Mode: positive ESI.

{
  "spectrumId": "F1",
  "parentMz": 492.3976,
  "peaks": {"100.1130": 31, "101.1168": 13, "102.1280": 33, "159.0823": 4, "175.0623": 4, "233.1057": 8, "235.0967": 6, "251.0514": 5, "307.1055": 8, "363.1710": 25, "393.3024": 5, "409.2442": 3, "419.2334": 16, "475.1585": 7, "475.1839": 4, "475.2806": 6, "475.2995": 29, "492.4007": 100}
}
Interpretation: Tentative composition C28H55NNaO4+. Another ion of the same compound would help confirm this. RT = 3.5 min

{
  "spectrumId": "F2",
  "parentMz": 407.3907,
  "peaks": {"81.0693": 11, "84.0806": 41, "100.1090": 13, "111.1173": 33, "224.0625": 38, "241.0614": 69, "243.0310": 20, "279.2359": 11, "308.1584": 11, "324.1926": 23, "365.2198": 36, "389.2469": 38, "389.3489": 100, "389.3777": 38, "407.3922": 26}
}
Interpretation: Fragments with one fitting formula: 111.1173 C8H15+, 84.0806 C5H10N+. RT = 3.6 min

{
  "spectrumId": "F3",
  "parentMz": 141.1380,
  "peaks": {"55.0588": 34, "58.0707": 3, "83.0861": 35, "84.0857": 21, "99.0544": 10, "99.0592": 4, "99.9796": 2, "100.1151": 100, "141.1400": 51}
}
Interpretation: Tentative composition C8H17N2+. Much of the strong signal is not assigned to this ion. RT = 3.9 min

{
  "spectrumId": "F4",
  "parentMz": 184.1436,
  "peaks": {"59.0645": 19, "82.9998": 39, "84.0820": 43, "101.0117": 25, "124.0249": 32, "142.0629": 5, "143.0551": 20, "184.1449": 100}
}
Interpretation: Tentative composition C9H18N3O+. Another ion of the same compound would help confirm this. RT = 3.9 min

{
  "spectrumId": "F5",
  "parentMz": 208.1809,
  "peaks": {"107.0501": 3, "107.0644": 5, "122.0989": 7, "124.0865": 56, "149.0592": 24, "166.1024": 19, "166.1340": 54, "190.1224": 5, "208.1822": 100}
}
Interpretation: Ion C12H22N3+, likely [M+H]+ of C12H21N3; structure open. RT = 3.9 min.
Peaks: 208.1822 C12H22N3+ (precursor) | 166.1340 C9H16N3+ loss of C3H6 | 124.0865 C6H10N3+ loss of C6H12

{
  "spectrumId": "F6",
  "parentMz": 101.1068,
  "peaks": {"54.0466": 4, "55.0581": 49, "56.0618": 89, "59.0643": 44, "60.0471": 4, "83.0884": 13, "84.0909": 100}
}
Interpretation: Tentative composition C5H13N2+. May be an in-source fragment. RT = 4.9 min

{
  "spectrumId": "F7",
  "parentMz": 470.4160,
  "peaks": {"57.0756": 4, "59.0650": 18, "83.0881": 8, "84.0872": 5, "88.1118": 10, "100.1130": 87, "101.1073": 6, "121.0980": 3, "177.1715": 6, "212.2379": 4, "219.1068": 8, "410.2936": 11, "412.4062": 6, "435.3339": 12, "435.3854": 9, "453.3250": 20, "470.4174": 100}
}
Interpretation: Formula candidates: C28H56NO4+ (34% of fragment height). Fragments with one fitting formula: 101.1073 C5H13N2+, 100.1130 C6H14N+, 88.1118 C5H14N+. RT = 5.3 min

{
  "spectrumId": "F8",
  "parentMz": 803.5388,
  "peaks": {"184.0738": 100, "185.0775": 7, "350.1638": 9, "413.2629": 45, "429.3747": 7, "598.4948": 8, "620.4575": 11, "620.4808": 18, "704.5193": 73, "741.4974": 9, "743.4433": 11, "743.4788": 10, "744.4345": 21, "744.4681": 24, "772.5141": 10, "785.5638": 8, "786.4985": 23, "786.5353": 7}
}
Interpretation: Tentative composition C44H78NNaO8P+. The selected precursor is its M+1 isotope peak. RT = 5.4 min

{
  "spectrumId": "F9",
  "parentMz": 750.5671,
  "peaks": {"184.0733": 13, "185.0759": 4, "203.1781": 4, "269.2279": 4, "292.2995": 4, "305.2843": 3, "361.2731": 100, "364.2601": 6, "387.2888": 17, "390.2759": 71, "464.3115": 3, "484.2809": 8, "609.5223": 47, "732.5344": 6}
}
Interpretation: Tentative composition C40H81NO9P+. Class: Glycerophospholipids. RT = 6.8 min.
Peaks: 609.5223 C34H74O6P+ loss of C6H7NO3 | 390.2759 C20H41NO4P+ | 387.2888 C25H39O3+ | 364.2601 C18H39NO4P+ | 361.2731 C23H37O3+ | 269.2279 C20H29+ | 184.0733 C5H15NO4P+

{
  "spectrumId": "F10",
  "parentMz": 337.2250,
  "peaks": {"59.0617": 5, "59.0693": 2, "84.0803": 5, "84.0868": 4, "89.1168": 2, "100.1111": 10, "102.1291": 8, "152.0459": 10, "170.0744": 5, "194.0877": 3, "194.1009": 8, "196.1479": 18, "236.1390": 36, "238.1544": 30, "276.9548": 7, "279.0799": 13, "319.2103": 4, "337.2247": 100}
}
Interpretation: Fragments with one fitting formula: 100.1111 C6H14N+, 84.0803 C5H10N+. RT = 7.9 min

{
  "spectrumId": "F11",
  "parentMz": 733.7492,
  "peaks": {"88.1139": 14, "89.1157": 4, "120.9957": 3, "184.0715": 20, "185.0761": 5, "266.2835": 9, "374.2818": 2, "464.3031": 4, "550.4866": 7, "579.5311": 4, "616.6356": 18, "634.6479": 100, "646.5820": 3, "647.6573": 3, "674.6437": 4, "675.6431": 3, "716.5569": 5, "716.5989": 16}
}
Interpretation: Formula candidates: C48H97N2O2+ (35% of fragment height). RT = 9.0 min

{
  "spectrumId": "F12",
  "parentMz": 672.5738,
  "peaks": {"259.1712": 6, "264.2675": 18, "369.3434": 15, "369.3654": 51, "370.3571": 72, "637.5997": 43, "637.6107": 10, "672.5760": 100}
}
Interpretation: Tentative composition C47H75O2+. The selected precursor is its M+1 isotope peak. RT = 9.2 min

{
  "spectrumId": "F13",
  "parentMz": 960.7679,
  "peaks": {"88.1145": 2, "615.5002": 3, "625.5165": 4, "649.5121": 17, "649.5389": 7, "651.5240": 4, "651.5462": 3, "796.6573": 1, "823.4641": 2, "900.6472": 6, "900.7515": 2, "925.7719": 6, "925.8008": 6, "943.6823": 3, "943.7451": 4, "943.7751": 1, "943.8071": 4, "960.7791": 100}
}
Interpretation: Neutral losses: NH3 to 943.7451, C2H4O2 to 900.7515. RT = 9.6 min

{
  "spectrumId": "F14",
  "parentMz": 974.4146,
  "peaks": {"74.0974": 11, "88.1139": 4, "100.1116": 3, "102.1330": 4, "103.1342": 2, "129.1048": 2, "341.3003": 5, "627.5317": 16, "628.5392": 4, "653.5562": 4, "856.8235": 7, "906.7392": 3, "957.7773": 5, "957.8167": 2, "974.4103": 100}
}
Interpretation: Fragments with one fitting formula: 100.1116 C6H14N+, 74.0974 C4H12N+. RT = 10.4 min

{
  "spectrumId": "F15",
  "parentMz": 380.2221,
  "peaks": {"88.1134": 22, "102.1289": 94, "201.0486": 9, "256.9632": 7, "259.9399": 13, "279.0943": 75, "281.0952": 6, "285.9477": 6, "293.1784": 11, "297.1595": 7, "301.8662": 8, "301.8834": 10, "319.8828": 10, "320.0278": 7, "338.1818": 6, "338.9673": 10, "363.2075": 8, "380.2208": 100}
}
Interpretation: Fragments with one fitting formula: 102.1289 C6H16N+. RT = 11.8 min

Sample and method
Source: Homo sapiens
Study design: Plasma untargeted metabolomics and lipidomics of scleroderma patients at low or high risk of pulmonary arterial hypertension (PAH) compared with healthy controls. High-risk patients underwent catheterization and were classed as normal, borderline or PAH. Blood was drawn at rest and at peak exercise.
Treatment: rest
Material: plasma
Method: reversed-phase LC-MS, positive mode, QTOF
Clinical group: healthy control
Project: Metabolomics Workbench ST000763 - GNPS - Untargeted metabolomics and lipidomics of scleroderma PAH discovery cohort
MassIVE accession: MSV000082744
